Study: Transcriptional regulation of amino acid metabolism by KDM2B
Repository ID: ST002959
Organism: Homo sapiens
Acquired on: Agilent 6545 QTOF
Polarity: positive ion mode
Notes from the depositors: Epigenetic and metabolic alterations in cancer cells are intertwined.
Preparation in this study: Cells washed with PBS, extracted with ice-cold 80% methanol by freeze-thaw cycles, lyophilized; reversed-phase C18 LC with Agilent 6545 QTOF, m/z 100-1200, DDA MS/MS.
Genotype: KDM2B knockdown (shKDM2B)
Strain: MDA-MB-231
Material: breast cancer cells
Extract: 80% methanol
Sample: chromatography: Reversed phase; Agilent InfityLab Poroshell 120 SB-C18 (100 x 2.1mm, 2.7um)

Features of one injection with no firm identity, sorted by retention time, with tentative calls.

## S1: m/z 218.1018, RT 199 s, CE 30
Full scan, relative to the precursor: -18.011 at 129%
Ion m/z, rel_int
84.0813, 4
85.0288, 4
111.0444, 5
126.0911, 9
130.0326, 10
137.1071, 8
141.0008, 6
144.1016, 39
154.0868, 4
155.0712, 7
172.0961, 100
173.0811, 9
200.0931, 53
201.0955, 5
Ion C9H16NO5+, likely [M+H]+ of C9H15NO5; structure open.

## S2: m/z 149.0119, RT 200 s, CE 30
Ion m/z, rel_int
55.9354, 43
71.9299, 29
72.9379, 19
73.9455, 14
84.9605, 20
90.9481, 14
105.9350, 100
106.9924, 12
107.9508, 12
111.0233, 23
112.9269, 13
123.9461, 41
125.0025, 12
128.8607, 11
Reads as inorganic or metal-containing ion. Estimated probability 0.80.

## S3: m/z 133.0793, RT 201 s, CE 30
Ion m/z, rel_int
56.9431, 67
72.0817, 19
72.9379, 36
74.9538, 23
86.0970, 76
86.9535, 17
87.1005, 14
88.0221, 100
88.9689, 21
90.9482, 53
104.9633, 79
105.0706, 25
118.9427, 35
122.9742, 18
Best ion formula, uncertain: C5H13N2S+. Some main peaks are unassigned, so the spectrum may be mixed. The spectrum may be mixed.

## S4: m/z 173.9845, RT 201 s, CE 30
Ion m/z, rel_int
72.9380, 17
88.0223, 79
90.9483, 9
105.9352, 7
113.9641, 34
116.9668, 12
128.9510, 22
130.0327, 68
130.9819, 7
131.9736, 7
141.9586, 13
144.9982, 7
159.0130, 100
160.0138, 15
Reads as inorganic or metal-containing ion. Estimated probability 0.80.

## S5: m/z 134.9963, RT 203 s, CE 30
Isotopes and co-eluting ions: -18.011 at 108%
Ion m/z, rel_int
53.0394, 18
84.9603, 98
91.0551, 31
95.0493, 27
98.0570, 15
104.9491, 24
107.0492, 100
Unknown.

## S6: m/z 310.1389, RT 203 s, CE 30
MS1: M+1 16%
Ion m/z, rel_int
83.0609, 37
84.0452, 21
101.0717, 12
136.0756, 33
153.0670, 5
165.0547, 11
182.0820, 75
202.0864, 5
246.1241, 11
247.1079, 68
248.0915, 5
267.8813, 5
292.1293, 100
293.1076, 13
Likely Gln-Tyr, NC(=O)CCC(N)C(=O)NC(Cc1ccc(O)cc1)C(=O)O or a close isomer (C14H19N3O5, [M+H]+). Likely class: Carboxylic acids and derivatives. Estimated probability 0.72.
Chance of each structure for C14H19N3O5 [M+H]+: Gln-Tyr, NC(=O)CCC(N)C(=O)NC(Cc1ccc(O)cc1)C(=O)O (0.72); not listed (0.28)
Peak formulas, by exact mass: 292.1293: C14H18N3O4+ loss of H2O; 247.1079: C13H15N2O3+ loss of CH5NO2; 246.1241: C13H16N3O2+ loss of CH2O2 + H2O; 202.0864: C12H12NO2+; 182.0820: C9H12NO3+; 165.0547: C9H9O3+; 153.0670: C7H9N2O2+; 136.0756: C8H10NO+; 101.0717: C4H9N2O+; 84.0452: C4H6NO+; 83.0609: C4H7N2+

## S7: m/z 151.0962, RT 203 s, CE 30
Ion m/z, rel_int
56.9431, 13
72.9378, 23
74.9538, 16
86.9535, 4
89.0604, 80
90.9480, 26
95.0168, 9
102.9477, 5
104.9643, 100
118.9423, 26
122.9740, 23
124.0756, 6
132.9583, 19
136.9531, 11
Reads as inorganic or metal-containing ion. Estimated probability 0.80. The spectrum may be mixed.

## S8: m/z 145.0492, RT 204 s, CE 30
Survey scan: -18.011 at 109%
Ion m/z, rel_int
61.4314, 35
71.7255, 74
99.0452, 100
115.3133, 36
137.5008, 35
Ion formula C6H9O4+; adduct and structure open. This scan alone may not settle the call. Some main peaks are unassigned, so the spectrum may be mixed.

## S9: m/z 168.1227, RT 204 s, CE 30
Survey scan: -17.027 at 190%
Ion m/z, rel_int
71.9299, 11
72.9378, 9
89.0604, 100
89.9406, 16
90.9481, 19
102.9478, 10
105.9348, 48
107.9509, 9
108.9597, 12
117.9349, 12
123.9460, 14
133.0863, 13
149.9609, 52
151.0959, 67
[M+NH4]+ of C6H14O4; best candidate, uncertain: Triethylene glycol, OCCOCCOCCO.

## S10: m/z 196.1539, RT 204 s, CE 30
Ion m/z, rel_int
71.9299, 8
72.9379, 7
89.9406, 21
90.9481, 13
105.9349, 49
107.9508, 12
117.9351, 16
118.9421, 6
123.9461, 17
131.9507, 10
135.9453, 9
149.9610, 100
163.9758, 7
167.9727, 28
Reads as inorganic or metal-containing ion. Estimated probability 0.80. The spectrum may be mixed.

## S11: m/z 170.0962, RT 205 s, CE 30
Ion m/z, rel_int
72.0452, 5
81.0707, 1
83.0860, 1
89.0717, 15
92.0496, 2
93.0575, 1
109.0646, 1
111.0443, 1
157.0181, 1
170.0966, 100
Ion formula C12H12N+; adduct and structure open.

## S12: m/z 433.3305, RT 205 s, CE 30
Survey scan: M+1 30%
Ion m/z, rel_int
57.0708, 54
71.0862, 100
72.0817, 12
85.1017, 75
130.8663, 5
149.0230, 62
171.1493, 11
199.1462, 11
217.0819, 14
Ion C27H45O4+, likely [M+H]+ of C27H44O4; structure open. Estimated probability 0.91.
Chance of each structure for C27H44O4 [M+H]+: CC(C)CCCCCCCOC(=O)c1ccccc1C(=O)OCCCCCCC(C)C (0.14); 2-O-decyl 1-O-nonyl benzene-1,2-dicarboxylate, CCCCCCCCCCOC(=O)c1ccccc1C(=O)OCCCCCCCCC (0.09); not listed (0.77)
Peak formulas, by exact mass: 149.0230: C8H5O3+; 85.1017: C6H13+; 71.0862: C5H11+; 57.0708: C4H9+

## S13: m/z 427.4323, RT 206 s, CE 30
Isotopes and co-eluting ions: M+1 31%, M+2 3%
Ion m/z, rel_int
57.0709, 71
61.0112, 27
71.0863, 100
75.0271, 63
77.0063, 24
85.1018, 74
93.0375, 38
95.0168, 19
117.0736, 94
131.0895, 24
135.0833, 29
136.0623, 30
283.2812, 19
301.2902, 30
Low-mass fragments fit 136.0623 C5H6N5+, 85.1018 C6H13+, 71.0863 C5H11+. Commonly read as 136.0623 (protonated adenine), though other structures fit.

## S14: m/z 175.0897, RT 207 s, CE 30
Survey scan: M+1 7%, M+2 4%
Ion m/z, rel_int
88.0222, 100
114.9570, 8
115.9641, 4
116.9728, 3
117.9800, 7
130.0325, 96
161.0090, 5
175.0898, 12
Ion C7H15N2OS+, likely [M+H]+ of C7H14N2OS; structure open. Estimated probability 0.89.
Chance of each structure for C7H14N2OS [M+H]+: N,N-dimethylmorpholine-4-carbothioamide, CN(C)C(=S)N1CCOCC1 (0.37); not listed (0.63)
Peak formulas, by exact mass: 175.0898: C7H15N2OS+ (precursor); 130.0325: C5H8NOS+ loss of C2H7N; 88.0222: C3H6NS+ loss of C4H9NO

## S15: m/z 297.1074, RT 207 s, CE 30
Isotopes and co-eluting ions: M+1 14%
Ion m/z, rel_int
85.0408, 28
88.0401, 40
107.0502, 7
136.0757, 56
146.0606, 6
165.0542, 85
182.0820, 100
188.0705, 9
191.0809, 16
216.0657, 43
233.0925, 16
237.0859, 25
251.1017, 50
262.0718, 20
Likely Aspartyltyrosine, NC(CC(=O)O)C(=O)NC(Cc1ccc(O)cc1)C(=O)O or a close isomer (C13H16N2O6, [M+H]+). Likely class: Carboxylic acids and derivatives. Estimated probability 0.71.
Chance of each structure for C13H16N2O6 [M+H]+: Aspartyltyrosine, NC(CC(=O)O)C(=O)NC(Cc1ccc(O)cc1)C(=O)O (0.71); NC(CC(=O)NC(Cc1ccc(O)cc1)C(=O)O)C(=O)O (0.04); not listed (0.25)
Peak formulas, by exact mass: 262.0718: C13H12NO5+ loss of H2O + NH3; 233.0925: C12H13N2O3+ loss of CH2O2 + H2O; 216.0657: C12H10NO3+ loss of CH7NO3; 188.0705: C11H10NO2+; 182.0820: C9H12NO3+; 146.0606: C9H8NO+; 136.0757: C8H10NO+; 107.0502: C7H7O+; 88.0401: C3H6NO2+; 85.0408: C3H5N2O+

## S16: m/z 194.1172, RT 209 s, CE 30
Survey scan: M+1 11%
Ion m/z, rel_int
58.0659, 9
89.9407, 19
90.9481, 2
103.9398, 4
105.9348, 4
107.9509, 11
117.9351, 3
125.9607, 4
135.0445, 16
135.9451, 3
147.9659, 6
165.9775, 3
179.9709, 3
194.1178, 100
Best ion formula, uncertain: C11H16NO2+.

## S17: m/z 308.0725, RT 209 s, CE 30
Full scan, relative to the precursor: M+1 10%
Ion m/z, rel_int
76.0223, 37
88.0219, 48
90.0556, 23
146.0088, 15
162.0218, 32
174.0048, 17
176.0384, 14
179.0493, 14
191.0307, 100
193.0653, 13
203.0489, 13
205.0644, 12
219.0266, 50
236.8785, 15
Ion C10H18N3O4S2+, likely [M+H]+ of C10H17N3O4S2; structure open. Likely class: Carboxylic acids and derivatives. Estimated probability 0.74.
Chance of each structure for C10H17N3O4S2 [M+H]+: CC(NC(=O)C(CS)NC(=O)C1CSCN1)C(=O)O (in silico) (0.19); not listed (0.81)
Peak formulas, by exact mass: 219.0266: C7H11N2O2S2+ loss of C3H7NO2; 205.0644: C7H13N2O3S+; 203.0489: C7H11N2O3S+; 193.0653: C6H13N2O3S+; 191.0307: C6H11N2OS2+; 179.0493: C5H11N2O3S+; 176.0384: C6H10NO3S+; 174.0048: C6H8NOS2+; 162.0218: C5H8NO3S+; 90.0556: C3H8NO2+; 88.0219: C3H6NS+; 76.0223: C2H6NS+

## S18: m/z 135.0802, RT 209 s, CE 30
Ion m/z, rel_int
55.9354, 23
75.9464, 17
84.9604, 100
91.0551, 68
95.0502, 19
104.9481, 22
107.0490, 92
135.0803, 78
Ion formula C9H11O+; adduct and structure open. Estimated probability 1.00.
Peak formulas, by exact mass: 135.0803: C9H11O+ (precursor); 107.0490: C7H7O+ loss of C2H4; 95.0502: C6H7O+ loss of C3H4; 91.0551: C7H7+ loss of C2H4O

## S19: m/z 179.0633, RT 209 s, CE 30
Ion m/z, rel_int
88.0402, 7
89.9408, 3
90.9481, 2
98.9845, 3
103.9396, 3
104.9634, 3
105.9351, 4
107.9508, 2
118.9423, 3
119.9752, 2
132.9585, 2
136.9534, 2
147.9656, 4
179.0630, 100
Reads as inorganic or metal-containing ion. This scan alone may not settle the call. Estimated probability 0.78.

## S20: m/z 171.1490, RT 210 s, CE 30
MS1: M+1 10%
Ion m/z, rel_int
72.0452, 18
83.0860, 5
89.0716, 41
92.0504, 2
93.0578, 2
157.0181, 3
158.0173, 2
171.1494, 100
[M+H]+ of C9H18N2O; best candidate, uncertain: 3-Cyclohexyl-1,1-dimethylurea, CN(C)C(=O)NC1CCCCC1. Estimated probability 0.65.
Chance of each structure for C9H18N2O [M+H]+: 3-Cyclohexyl-1,1-dimethylurea, CN(C)C(=O)NC1CCCCC1 (0.65); not listed (0.35)
Peak formulas, by exact mass: 171.1494: C9H19N2O+ (precursor); 92.0504: C6H6N+ loss of C3H13NO; 89.0716: C3H9N2O+ loss of C6H10; 83.0860: C6H11+ loss of C3H8N2O; 72.0452: C3H6NO+ loss of C6H13N

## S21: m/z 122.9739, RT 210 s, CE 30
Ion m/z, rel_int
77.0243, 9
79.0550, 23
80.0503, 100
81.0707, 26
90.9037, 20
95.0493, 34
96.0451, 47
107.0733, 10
Unknown.

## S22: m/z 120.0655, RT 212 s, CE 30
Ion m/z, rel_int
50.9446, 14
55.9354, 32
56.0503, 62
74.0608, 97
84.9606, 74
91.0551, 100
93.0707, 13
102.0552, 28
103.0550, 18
Likely threonine, CC(O)C(N)C(=O)O (C4H9NO3, [M+H]+).

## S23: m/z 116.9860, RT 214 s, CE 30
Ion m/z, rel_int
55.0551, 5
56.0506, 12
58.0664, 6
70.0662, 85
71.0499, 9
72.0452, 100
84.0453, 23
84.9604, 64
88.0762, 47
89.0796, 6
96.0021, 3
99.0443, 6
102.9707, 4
Neutral losses: CH4O to 84.9604.

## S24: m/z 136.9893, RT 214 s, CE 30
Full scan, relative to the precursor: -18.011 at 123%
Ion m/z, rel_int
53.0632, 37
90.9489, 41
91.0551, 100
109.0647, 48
Reads as inorganic or metal-containing ion. This scan alone may not settle the call. Estimated probability 0.78.

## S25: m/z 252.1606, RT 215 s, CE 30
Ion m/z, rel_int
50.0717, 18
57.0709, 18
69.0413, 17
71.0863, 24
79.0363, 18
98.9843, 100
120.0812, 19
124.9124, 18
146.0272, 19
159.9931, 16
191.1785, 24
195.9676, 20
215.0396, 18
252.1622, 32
Low-mass fragments fit 120.0812 C8H10N+, 71.0863 C5H11+. Commonly read as 120.0812 (phenylalanine immonium), though other structures fit.

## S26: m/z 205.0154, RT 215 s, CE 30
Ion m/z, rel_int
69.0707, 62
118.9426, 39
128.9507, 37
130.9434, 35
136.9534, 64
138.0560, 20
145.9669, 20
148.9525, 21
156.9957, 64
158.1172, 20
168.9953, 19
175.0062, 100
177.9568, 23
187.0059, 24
Reads as iron adduct ion (FeC6H13O4+). Estimated probability 0.95.

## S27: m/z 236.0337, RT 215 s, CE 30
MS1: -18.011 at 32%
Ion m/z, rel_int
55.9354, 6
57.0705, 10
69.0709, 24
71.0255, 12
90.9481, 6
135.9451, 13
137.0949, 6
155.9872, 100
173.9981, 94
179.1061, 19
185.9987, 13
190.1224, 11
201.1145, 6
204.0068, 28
Reads as iron adduct ion (FeC8H15NO2Na+). Estimated probability 0.57.

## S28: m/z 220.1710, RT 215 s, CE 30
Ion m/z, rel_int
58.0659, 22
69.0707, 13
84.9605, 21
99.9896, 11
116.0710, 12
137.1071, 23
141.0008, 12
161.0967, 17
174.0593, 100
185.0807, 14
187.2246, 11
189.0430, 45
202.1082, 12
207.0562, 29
Low-mass fragments fit 69.0707 C5H9+, 58.0659 C3H8N+.

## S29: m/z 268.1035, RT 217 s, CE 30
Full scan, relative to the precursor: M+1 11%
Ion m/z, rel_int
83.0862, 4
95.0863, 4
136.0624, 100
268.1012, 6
Likely Adenosine, Nc1ncnc2c1ncn2C1OC(CO)C(O)C1O or a close isomer (C10H13N5O4, [M+H]+). Likely class: Purine nucleosides. Estimated probability 0.80.
Chance of each structure for C10H13N5O4 [M+H]+: Adenosine, Nc1ncnc2c1ncn2C1OC(CO)C(O)C1O (0.40); not listed (0.60)
Peak formulas, by exact mass: 136.0624: C5H6N5+
